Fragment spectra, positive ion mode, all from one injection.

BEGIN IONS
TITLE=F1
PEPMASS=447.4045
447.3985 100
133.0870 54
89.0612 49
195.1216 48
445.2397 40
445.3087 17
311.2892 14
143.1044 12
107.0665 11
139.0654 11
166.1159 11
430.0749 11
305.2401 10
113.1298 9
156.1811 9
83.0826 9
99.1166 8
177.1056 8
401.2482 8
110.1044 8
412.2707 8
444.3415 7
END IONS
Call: Composition C26H55O5+; not identified further. This scan alone may not settle the call. Retention time: 510 s.

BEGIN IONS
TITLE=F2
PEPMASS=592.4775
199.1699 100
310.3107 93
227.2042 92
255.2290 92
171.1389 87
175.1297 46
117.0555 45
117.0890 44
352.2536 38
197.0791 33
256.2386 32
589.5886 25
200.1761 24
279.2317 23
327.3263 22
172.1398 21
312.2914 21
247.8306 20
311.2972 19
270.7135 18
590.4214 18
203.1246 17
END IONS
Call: Ion formula probably C32H66NO8+. This scan alone may not settle the call. Retention time: 522 s.

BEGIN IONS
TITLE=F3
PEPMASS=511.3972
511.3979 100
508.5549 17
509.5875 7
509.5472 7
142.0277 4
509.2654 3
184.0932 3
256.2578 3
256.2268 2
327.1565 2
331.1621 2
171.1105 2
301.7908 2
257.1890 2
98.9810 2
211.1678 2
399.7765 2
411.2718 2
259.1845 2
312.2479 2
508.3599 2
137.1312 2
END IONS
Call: Ion formula probably C28H56NaO6+. This scan alone may not settle the call. Retention time: 520 s.

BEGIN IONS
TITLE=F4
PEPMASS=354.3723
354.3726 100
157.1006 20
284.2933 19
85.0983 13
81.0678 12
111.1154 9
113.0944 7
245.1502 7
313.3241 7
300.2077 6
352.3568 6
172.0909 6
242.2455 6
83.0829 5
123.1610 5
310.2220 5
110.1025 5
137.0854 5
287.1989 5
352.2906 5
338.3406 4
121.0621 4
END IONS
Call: Ion formula probably C23H48NO+. Retention time: 520 s.

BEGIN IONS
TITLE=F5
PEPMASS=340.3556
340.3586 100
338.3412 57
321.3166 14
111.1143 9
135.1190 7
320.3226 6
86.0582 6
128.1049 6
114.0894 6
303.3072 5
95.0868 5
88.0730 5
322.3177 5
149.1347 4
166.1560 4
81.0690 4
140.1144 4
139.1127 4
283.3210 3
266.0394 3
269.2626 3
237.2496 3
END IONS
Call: Ion formula probably C22H46NO+. This scan alone may not settle the call. Retention time: 513 s.

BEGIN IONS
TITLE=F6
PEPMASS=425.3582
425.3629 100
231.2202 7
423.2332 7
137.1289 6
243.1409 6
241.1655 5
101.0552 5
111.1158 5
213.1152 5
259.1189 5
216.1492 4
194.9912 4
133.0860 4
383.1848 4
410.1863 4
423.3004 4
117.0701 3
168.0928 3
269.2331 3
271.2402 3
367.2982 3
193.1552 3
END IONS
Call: Ion formula probably C26H49O4+. This scan alone may not settle the call. Retention time: 514 s.

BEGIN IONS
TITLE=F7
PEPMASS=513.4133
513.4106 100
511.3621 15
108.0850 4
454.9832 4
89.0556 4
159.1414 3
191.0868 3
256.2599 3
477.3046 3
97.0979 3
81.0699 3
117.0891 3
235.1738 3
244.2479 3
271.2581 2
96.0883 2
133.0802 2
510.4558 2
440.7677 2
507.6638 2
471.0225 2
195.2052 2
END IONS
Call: Ion formula probably C28H58NaO6+. Another ion of the same compound would help confirm this. Retention time: 511 s.

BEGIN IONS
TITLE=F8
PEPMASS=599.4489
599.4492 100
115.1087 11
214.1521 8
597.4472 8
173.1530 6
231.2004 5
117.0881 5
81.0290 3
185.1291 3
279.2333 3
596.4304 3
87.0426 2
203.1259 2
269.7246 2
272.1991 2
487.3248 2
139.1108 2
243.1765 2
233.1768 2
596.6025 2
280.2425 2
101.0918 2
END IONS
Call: Ion formula probably C34H63O8+. This scan alone may not settle the call. Retention time: 517 s.

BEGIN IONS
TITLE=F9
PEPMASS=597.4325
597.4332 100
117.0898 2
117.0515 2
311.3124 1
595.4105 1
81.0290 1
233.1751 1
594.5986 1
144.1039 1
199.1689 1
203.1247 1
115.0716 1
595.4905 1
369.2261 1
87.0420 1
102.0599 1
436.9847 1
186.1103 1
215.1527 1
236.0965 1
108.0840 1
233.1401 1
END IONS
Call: Ion formula probably C32H62NaO8+. Another ion of the same compound would help confirm this. Retention time: 523 s.

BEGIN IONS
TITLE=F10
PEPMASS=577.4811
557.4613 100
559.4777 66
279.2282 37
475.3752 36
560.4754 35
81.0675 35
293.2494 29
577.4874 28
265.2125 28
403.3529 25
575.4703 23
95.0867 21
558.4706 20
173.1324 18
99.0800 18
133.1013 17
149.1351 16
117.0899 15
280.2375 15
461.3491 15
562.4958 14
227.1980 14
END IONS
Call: Composition C36H65O5+; not identified further. This scan alone may not settle the call. Retention time: 513 s.

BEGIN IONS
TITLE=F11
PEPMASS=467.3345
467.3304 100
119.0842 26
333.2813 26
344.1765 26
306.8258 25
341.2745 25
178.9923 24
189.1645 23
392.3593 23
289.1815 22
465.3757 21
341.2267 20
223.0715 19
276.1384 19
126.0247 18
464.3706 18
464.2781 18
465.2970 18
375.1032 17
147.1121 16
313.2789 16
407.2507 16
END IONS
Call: Ion formula probably C27H47O6+. This scan alone may not settle the call. Retention time: 510 s.

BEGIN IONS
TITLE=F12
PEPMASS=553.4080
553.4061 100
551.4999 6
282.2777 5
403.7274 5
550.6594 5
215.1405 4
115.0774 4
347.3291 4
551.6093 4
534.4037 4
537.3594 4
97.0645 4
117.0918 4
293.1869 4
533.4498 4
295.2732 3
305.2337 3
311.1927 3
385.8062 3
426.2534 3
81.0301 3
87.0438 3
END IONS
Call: Ion formula probably C30H58NaO7+. Another ion of the same compound would help confirm this. Retention time: 524 s.

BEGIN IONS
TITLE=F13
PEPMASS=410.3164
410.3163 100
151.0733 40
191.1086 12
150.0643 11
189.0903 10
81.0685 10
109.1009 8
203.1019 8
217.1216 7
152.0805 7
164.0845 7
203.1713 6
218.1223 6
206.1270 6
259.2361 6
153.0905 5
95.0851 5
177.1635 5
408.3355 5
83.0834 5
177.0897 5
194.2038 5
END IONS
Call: Small ions: 109.1009 C8H13+, 95.0851 C7H11+. Retention time: 508 s.

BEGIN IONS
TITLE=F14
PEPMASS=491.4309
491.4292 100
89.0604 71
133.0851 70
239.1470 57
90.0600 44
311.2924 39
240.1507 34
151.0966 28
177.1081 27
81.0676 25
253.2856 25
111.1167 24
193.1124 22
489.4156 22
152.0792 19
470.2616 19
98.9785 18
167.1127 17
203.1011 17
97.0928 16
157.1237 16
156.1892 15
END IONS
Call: C28H59O6+; most likely C28H58O6 as [M+H]+. No structure assigned. Retention time: 509 s.

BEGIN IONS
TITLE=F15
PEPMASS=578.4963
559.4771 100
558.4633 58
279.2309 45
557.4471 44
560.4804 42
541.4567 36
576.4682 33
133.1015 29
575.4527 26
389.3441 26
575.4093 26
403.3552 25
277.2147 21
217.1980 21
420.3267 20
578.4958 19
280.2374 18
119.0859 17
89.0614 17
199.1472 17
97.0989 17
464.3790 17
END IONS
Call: Small ions: 133.1015 C10H13+, 119.0859 C9H11+. Retention time: 512 s.

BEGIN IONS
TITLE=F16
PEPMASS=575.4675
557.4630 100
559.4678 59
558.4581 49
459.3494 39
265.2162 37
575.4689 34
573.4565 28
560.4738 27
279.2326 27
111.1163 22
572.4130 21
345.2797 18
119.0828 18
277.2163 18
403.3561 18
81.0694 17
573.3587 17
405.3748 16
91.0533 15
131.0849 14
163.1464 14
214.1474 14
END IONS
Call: Ion formula probably C36H63O5+. This scan alone may not settle the call. Retention time: 511 s.

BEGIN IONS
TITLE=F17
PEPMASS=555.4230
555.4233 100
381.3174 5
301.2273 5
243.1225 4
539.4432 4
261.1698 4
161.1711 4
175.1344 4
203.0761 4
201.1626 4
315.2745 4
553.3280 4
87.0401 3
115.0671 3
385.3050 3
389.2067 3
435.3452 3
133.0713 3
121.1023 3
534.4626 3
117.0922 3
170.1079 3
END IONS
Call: Composition C30H60NaO7+; not identified further. This scan alone may not settle the call. Retention time: 521 s.

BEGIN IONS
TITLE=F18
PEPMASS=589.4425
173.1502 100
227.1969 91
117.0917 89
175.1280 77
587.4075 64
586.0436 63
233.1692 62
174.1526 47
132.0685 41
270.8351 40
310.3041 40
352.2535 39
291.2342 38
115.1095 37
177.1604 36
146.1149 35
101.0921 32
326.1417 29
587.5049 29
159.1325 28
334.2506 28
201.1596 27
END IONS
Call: Ion formula probably C36H61O6+. This scan alone may not settle the call. Retention time: 515 s.

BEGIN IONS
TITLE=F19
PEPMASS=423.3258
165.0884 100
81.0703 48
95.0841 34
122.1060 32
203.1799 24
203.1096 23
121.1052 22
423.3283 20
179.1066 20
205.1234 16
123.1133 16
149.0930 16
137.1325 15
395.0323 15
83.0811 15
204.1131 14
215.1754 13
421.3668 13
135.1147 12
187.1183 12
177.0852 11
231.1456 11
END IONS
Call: Composition C29H43O2+; not identified further. Much of the strong signal is not assigned to this ion. Retention time: 522 s.

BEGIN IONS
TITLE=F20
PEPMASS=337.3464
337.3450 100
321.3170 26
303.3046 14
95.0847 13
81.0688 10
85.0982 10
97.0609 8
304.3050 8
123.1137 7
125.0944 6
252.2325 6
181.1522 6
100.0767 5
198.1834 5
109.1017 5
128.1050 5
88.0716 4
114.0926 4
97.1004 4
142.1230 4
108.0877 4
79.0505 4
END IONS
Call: Ion formula probably C23H45O+. Retention time: 518 s.

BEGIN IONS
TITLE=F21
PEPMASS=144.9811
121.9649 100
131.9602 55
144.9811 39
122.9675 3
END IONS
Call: Likely inorganic or metal-containing ion. Estimated probability 0.80. Retention time: 511 s.

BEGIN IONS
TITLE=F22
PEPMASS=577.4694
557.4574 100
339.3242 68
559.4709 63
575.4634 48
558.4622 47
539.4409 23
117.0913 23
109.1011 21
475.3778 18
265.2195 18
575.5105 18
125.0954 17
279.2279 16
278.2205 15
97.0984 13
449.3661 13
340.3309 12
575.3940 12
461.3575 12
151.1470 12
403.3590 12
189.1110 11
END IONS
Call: Ion formula probably C32H65O8+. This scan alone may not settle the call. Much of the strong signal is not assigned to this ion. Retention time: 519 s.

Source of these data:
Sample origin: Homo sapiens
Mass spectrometer: maXis
Study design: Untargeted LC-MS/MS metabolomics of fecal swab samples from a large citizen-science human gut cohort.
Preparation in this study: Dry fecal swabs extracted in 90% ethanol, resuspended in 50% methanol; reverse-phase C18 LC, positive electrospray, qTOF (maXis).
Clinical group: unhealthy (not otherwise specified)
Material: feces
Extract: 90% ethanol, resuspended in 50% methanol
Dataset: AmericanGut3K dataset
